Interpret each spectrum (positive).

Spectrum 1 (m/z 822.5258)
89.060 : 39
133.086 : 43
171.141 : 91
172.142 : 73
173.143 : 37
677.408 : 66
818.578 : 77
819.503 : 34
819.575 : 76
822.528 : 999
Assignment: Tentative composition C40H78NaO15+. The selected precursor is its M+1 isotope peak. Elutes at 7.0 min.

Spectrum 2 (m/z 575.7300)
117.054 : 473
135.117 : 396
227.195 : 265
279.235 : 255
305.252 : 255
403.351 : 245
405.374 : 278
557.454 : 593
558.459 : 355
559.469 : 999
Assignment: Fragments with one fitting formula: 135.117 C10H15+, 117.054 C5H9O3+. Elutes at 8.7 min.

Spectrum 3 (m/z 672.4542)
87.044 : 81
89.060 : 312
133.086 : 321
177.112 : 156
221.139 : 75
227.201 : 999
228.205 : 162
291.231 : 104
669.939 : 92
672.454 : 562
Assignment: Tentative composition C32H66NO13+. Another ion of the same compound would help confirm this. Elutes at 6.2 min.
Fragment ions: 672.454 = C32H66NO13+ precursor; 291.231 = C19H31O2+; 227.201 = C14H27O2+; 221.139 = C10H21O5+; 177.112 = C8H17O4+; 89.060 = C4H9O2+; 87.044 = C4H7O2+

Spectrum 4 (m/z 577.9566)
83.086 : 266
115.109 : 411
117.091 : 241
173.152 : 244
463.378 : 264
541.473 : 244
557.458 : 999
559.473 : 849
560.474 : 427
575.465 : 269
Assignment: Fragments with one fitting formula: 117.091 C6H13O2+. Elutes at 8.5 min.

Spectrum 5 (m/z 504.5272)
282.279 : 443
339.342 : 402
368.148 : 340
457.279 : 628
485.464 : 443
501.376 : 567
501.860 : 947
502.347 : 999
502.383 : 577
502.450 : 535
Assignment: Not annotated. Elutes at 10.1 min.

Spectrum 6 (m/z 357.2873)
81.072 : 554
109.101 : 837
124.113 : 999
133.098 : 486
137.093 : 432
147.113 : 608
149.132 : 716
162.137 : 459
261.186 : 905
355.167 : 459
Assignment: Fragments with one fitting formula: 149.132 C11H17+, 109.101 C8H13+. Elutes at 8.0 min.

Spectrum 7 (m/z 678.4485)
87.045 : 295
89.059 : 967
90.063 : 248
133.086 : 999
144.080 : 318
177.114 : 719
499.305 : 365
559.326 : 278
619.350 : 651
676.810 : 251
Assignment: Fragments with one fitting formula: 144.080 C10H10N+, 89.059 C4H9O2+, 87.045 C4H7O2+. Commonly read as 89.059 (polyethylene glycol unit), though other structures fit. Elutes at 6.8 min.

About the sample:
Organism: Homo sapiens
Acquired on: maXis
Study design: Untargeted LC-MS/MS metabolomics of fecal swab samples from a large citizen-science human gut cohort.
Material: feces
Extract: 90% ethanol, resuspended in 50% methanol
Title: AmericanGut3K dataset
MassIVE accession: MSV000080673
